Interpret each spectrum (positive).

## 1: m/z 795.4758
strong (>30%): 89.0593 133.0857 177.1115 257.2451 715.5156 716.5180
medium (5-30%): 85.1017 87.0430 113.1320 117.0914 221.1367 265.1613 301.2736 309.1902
Ion C36H75O16S+, likely [M+H]+ of C36H74O16S; structure open. (p = 0.85). Retention time: 230 s.
Candidates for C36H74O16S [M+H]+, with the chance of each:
CCCCCCCCCCCCOCCOCCOCCOCCOCCOCCOCCOCCOCCOCCOCCOCCOS(=O)(=O)O 0.53
something else 0.47
Peak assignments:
m/z 85.1017 C6H13+
m/z 89.0593 C4H9O2+
m/z 113.1320 C8H17+
m/z 117.0914 C6H13O2+
m/z 133.0857 C6H13O3+
m/z 177.1115 C8H17O4+
m/z 221.1367 C14H21S+
m/z 265.1613 C16H25OS+
m/z 301.2736 C18H37O3+
m/z 309.1902 C14H29O7+

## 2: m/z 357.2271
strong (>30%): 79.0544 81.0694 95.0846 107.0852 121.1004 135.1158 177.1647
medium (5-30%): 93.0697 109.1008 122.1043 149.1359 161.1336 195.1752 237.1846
Composition C19H33O6+; not identified further. A better scan would help confirm this. (p = 0.97). Retention time: 241 s.
Candidates, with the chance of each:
CC1=C(CCC(C)OC2OC(CO)C(O)C(O)C2O)C(C)(C)CC(O)C1 as [M+H-H2O]+ 0.30
Tsangane L 3-glucoside, CC1=C(CCC(C)O)C(C)(C)CC(OC2OC(CO)C(O)C(O)C2O)C1 as [M+H-H2O]+ 0.05
5,7-Megastigmadien-9-ol glucoside, CC1=C(C=CC(C)OC2OC(CO)C(O)C(O)C2O)C(C)(C)CCC1 as [M+H]+ 0.04
something else 0.61
Peak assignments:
m/z 79.0544 C6H7+
m/z 81.0694 C6H9+
m/z 93.0697 C7H9+
m/z 95.0846 C7H11+
m/z 107.0852 C8H11+
m/z 109.1008 C8H13+
m/z 121.1004 C9H13+
m/z 135.1158 C10H15+
m/z 177.1647 C13H21+
m/z 195.1752 C13H23O+
m/z 237.1846 C15H25O2+

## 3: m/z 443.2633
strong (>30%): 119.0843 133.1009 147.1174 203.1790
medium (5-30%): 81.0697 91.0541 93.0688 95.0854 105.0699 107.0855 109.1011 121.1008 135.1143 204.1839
Ion formula probably C23H39O8+. (p = 0.56). Retention time: 244 s.
Candidates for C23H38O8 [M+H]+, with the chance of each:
Cochliobolin E, CC(=O)OCC1C2C(COC3OC(CO)C(O)C(O)C3O)=C(C)C1(C)CCC2C(C)C 0.11
something else 0.89
Peak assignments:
m/z 81.0697 C6H9+
m/z 91.0541 C7H7+
m/z 93.0688 C7H9+
m/z 95.0854 C7H11+
m/z 105.0699 C8H9+
m/z 107.0855 C8H11+
m/z 109.1011 C8H13+
m/z 121.1008 C9H13+
m/z 133.1009 C10H13+
m/z 147.1174 C11H15+
m/z 203.1790 C15H23+

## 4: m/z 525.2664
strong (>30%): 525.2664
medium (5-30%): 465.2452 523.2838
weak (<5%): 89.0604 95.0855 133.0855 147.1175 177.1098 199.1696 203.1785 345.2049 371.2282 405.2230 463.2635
Neutral losses: C2H4O2 to 465.2452. Fragments with one fitting formula: 95.0855 C7H11+, 89.0604 C4H9O2+. No formula scored well. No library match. Retention time: 245 s.

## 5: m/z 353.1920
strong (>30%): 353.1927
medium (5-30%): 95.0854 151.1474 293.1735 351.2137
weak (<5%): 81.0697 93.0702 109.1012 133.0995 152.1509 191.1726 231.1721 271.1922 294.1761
Ion formula probably C17H30NaO6+. A better scan would help confirm this. (p = 0.64). Retention time: 247 s.
Peak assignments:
m/z 81.0697 C6H9+
m/z 93.0702 C7H9+
m/z 95.0854 C7H11+
m/z 109.1012 C8H13+
m/z 151.1474 C11H19+
m/z 231.1721 C14H24NaO+
m/z 353.1927 C17H30NaO6+ precursor

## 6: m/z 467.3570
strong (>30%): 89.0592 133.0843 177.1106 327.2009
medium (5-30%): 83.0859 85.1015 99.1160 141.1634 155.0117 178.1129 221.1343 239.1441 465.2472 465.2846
Ion C24H51O8+, likely [M+H]+ of C24H50O8; structure open. A better scan would help confirm this. (p = 0.87). Retention time: 247 s.
Candidates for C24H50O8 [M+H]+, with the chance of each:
CCCCCCCCCCOCCOCCOCCOCCOCCOCCOCCO 0.19
something else 0.81
Peak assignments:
m/z 83.0859 C6H11+
m/z 85.1015 C6H13+
m/z 89.0592 C4H9O2+
m/z 99.1160 C7H15+
m/z 141.1634 C10H21+
m/z 327.2009 C14H31O8+

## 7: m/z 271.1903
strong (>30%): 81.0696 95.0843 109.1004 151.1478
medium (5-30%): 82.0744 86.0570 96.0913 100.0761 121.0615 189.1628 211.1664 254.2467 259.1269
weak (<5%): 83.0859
Composition C15H27O4+; not identified further. A better scan would help confirm this. Retention time: 248 s.

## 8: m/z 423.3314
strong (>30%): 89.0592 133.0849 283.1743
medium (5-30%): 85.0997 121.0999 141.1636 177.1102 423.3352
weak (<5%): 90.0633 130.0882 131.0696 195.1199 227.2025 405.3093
Ion C22H47O7+, likely [M+H]+ of C22H46O7; structure open. Class: Organooxygen compounds. A better scan would help confirm this. (p = 0.91). Retention time: 248 s.
Candidates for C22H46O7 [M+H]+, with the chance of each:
CCCCCCCCCCOCCOCCOCCOCCOCCOCCO 0.42
CC(C)CCCCCCCOCCOCCOCCOCCOCCOCCO 0.03
CCCCCC(CCC)COCCOCCOCCOCCOCCOCCO 0.03
something else 0.52
Peak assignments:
m/z 89.0592 C4H9O2+
m/z 131.0696 C6H11O3+
m/z 133.0849 C6H13O3+
m/z 141.1636 C10H21+
m/z 283.1743 C12H27O7+
m/z 423.3352 C22H47O7+ precursor

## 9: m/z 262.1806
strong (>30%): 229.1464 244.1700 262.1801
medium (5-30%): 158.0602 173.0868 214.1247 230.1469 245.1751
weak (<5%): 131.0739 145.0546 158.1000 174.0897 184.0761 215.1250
Ion C16H24NO2+, likely [M+H]+ of C16H23NO2; structure open. A better scan would help confirm this. (p = 0.71). Retention time: 250 s.
Peak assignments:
m/z 229.1464 C15H19NO+•
m/z 244.1700 C16H22NO+ loss of H2O
m/z 262.1801 C16H24NO2+ precursor

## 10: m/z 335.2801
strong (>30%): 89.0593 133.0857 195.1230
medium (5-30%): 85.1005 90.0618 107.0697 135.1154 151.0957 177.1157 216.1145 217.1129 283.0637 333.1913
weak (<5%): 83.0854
Ion C18H39O5+, likely [M+H]+ of C18H38O5; structure open. Class: Organooxygen compounds. (p = 0.81). Retention time: 251 s.
Candidates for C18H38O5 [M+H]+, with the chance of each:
2-[2-[2-(2-decoxyethoxy)ethoxy]ethoxy]ethanol, CCCCCCCCCCOCCOCCOCCOCCO 0.22
2-[2-[2-[2-(3-methylnonoxy)ethoxy]ethoxy]ethoxy]ethanol, CCCCCCC(C)CCOCCOCCOCCOCCO 0.04
something else 0.74
Peak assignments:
m/z 83.0854 C6H11+
m/z 85.1005 C6H13+
m/z 107.0697 C4H11O3+
m/z 151.0957 C6H15O4+
m/z 195.1230 C8H19O5+

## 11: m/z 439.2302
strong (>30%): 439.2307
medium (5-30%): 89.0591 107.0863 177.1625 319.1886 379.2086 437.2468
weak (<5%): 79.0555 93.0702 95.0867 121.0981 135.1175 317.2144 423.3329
Ion formula probably C21H36NaO8+. A better scan would help confirm this. (p = 0.71). Retention time: 253 s.
Peak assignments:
m/z 89.0591 C4H9O2+
m/z 93.0702 C7H9+
m/z 107.0863 C8H11+
m/z 135.1175 C10H15+
m/z 319.1886 C17H28NaO4+
m/z 379.2086 C19H32NaO6+ loss of C2H4O2
m/z 439.2307 C21H36NaO8+ precursor

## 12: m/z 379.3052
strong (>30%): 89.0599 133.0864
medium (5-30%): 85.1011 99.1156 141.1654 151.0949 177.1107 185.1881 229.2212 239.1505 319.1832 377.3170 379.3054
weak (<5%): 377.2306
Ion C20H43O6+, likely [M+H]+ of C20H42O6; structure open. A better scan would help confirm this. (p = 0.77). Retention time: 253 s.
Candidates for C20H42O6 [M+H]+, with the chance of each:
2-[2-[2-[2-(2-decoxyethoxy)ethoxy]ethoxy]ethoxy]ethanol, CCCCCCCCCCOCCOCCOCCOCCOCCO 0.29
CCCCCCC(C)CCOCCOCCOCCOCCOCCO 0.05
CC(C)CCCCCCCOCCOCCOCCOCCOCCO 0.04
CCCCCC(C)CCCOCCOCCOCCOCCOCCO 0.03
CCC(C)CCCCCCOCCOCCOCCOCCOCCO 0.03
something else 0.56
Peak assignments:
m/z 85.1011 C6H13+
m/z 89.0599 C4H9O2+
m/z 133.0864 C6H13O3+
m/z 379.3054 C20H43O6+ precursor

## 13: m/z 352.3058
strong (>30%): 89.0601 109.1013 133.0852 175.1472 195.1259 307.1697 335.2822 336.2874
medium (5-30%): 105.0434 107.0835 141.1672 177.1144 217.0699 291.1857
Ion formula probably C18H42NO5+. Retention time: 256 s.

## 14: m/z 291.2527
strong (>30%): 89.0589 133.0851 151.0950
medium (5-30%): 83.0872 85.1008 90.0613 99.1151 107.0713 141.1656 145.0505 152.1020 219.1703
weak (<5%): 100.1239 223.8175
Ion C16H35O4+, likely [M+H]+ of C16H34O4; structure open. Class: Organooxygen compounds. A better scan would help confirm this. (p = 0.91). Retention time: 257 s.
Candidates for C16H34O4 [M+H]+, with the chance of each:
2-[2-(2-decoxyethoxy)ethoxy]ethanol, CCCCCCCCCCOCCOCCOCCO 0.39
something else 0.61
Peak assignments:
m/z 85.1008 C6H13+

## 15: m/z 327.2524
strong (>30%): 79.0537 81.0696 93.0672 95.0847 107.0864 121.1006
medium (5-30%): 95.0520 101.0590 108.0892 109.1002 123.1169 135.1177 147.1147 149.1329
Ion formula probably C19H35O4+. Another ion of the same compound would help confirm this. (p = 0.87). Retention time: 258 s.
Peak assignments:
m/z 79.0537 C6H7+
m/z 81.0696 C6H9+
m/z 95.0847 C7H11+
m/z 101.0590 C5H9O2+
m/z 107.0864 C8H11+
m/z 109.1002 C8H13+
m/z 121.1006 C9H13+
m/z 123.1169 C9H15+
m/z 135.1177 C10H15+
m/z 149.1329 C11H17+

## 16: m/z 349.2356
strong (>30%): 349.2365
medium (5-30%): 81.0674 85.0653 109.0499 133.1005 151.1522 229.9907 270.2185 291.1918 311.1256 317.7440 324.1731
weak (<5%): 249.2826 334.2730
Ion formula probably C21H33O4+. A better scan would help confirm this. Retention time: 260 s.

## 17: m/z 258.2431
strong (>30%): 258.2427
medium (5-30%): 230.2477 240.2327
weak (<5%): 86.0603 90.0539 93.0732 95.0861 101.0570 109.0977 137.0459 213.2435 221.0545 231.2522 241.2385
Ion formula probably C15H32NO2+. A better scan would help confirm this. (p = 0.84). Retention time: 264 s.
Peak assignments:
m/z 86.0603 C4H8NO+
m/z 230.2477 C14H32NO+ loss of CO
m/z 240.2327 C15H30NO+ loss of H2O
m/z 258.2427 C15H32NO2+ precursor

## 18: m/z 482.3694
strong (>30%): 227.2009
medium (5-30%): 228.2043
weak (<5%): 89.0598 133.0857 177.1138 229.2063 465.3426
[M+NH4]+ of C24H48O8; probably CCCCCCCCCCCC(=O)OCCOCCOCCOCCOCCOCCO or a near isomer. Class: Fatty Acyls. (p = 0.77). Retention time: 276 s.
Candidates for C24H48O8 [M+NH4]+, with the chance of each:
CCCCCCCCCCCC(=O)OCCOCCOCCOCCOCCOCCO 0.77
something else 0.23
Peak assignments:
m/z 227.2009 C14H27O2+

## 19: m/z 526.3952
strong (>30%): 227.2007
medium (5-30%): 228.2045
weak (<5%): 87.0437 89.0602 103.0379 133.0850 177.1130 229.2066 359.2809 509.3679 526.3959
[M+NH4]+ of C26H52O9; probably CCCCCCCCCCCC(=O)OCCOCCOCCOCCOCCOCCOCCO or a near isomer. Class: Fatty Acyls. (p = 0.73). Retention time: 276 s.
Candidates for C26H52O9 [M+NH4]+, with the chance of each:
CCCCCCCCCCCC(=O)OCCOCCOCCOCCOCCOCCOCCO 0.73
something else 0.27
Peak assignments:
m/z 227.2007 C14H27O2+
m/z 526.3959 C26H56NO9+ precursor

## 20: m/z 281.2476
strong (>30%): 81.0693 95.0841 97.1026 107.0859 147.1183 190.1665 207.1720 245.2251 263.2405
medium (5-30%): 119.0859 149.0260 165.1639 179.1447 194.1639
Composition C18H33O2+; not identified further. Retention time: 287 s.

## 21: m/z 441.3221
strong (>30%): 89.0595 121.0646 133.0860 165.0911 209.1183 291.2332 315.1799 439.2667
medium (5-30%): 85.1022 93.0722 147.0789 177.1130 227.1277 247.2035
[M+H]+ of C25H44O6; a weak lead is CCCCCCC(C)(C)c1ccc(OCCOCCOCCOCCOCCO)cc1 or something close to it. (p = 0.51). Retention time: 289 s.
Candidates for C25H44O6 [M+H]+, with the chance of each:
CCCCCCC(C)(C)c1ccc(OCCOCCOCCOCCOCCO)cc1 0.21
CCCCCCCCCc1ccc(OCCOCCOCCOCCOCCO)cc1 0.12
something else 0.67
Peak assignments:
m/z 121.0646 C8H9O+
m/z 165.0911 C10H13O2+
m/z 227.1277 C12H19O4+
m/z 315.1799 C16H27O6+

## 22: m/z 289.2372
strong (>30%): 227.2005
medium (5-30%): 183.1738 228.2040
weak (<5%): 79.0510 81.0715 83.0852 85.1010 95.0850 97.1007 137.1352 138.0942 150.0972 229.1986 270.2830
[M+H]+ of C16H32O4; probably Diethylene glycol monolaurate, CCCCCCCCCCCC(=O)OCCOCCO or a near isomer. (p = 0.74). Retention time: 290 s.
Candidates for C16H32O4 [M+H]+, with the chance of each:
Diethylene glycol monolaurate, CCCCCCCCCCCC(=O)OCCOCCO 0.74
something else 0.26
Peak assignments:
m/z 95.0850 C7H11+
m/z 97.1007 C7H13+
m/z 183.1738 C12H23O+
m/z 227.2005 C14H27O2+ loss of C2H6O2

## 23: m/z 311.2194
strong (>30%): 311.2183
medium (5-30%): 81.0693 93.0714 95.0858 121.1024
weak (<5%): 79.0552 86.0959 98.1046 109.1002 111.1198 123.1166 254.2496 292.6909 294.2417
Fragments with one fitting formula: 95.0858 C7H11+, 86.0959 C5H12N+, 81.0693 C6H9+. No formula scored well. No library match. Retention time: 290 s.

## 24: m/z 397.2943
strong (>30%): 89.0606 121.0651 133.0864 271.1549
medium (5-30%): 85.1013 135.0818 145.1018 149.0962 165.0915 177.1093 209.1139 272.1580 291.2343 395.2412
Composition C23H41O5+; not identified further. A better scan would help confirm this. (p = 0.93). Retention time: 293 s.
Peak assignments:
m/z 85.1013 C6H13+
m/z 121.0651 C8H9O+
m/z 145.1018 C11H13+
m/z 149.0962 C10H13O+
m/z 165.0915 C10H13O2+
m/z 271.1549 C14H23O5+

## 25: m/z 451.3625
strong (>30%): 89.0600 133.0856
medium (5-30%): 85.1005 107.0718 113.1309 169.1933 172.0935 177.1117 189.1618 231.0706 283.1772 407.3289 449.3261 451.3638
[M+H]+ of C24H50O7; a weak lead is Hexaethylene glycol monododecyl ether, CCCCCCCCCCCCOCCOCCOCCOCCOCCOCCO or something close to it. Class: Organooxygen compounds. A better scan would help confirm this. (p = 0.50). Retention time: 294 s.
Candidates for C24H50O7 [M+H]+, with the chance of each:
Hexaethylene glycol monododecyl ether, CCCCCCCCCCCCOCCOCCOCCOCCOCCOCCO 0.37
something else 0.63
Peak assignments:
m/z 85.1005 C6H13+
m/z 451.3638 C24H51O7+ precursor

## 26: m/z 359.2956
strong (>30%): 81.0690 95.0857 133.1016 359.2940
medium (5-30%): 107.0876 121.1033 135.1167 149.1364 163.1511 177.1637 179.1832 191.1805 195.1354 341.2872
Composition C24H39O2+; not identified further. Retention time: 295 s.

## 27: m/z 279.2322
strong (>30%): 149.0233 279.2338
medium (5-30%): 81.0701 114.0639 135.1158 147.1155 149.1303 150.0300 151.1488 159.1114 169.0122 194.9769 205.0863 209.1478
Fragments with one fitting formula: 151.1488 C11H19+, 81.0701 C6H9+. No formula scored well. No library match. Retention time: 295 s.

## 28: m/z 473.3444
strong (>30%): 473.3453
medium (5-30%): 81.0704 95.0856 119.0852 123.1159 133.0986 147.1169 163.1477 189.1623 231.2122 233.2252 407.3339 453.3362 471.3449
Ion C24H50NaO7+, likely [M+Na]+ of C24H50O7; structure open. Another ion of the same compound would help confirm this. (p = 0.82). Retention time: 296 s.
Peak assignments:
m/z 81.0704 C6H9+
m/z 95.0856 C7H11+
m/z 119.0852 C9H11+
m/z 123.1159 C9H15+
m/z 147.1169 C11H15+
m/z 163.1477 C12H19+
m/z 233.2252 C17H29+
m/z 473.3453 C24H50NaO7+ precursor

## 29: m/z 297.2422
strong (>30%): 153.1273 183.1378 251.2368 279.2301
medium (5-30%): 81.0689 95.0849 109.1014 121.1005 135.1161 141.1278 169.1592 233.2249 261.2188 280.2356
Ion C18H33O3+, likely [M+H]+ of C18H32O3; structure open. (p = 0.85). Retention time: 299 s.
Peak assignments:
m/z 81.0689 C6H9+
m/z 95.0849 C7H11+
m/z 109.1014 C8H13+
m/z 121.1005 C9H13+
m/z 135.1161 C10H15+
m/z 141.1278 C9H17O+
m/z 153.1273 C10H17O+
m/z 169.1592 C11H21O+
m/z 183.1378 C11H19O2+
m/z 251.2368 C17H31O+ loss of CH2O2

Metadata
Source: Homo sapiens
Mass spectrometer: maXis
Run details: method: maXis QTOF LC-MS
Title: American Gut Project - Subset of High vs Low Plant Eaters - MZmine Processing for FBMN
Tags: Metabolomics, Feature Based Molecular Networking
